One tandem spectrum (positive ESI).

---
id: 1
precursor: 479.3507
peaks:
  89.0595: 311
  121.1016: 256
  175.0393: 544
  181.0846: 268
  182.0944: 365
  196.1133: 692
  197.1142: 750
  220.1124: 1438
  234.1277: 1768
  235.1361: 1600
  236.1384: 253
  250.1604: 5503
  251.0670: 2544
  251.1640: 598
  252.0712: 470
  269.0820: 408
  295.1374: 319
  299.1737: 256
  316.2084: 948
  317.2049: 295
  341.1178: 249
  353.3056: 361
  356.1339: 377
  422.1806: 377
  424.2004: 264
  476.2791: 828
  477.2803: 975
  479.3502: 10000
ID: Tentative composition C30H48NaO3+. A better scan would help confirm this. RT = 9.4 min

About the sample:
Species: Citrus sinensis
MS platform: maXis 4G
Preparation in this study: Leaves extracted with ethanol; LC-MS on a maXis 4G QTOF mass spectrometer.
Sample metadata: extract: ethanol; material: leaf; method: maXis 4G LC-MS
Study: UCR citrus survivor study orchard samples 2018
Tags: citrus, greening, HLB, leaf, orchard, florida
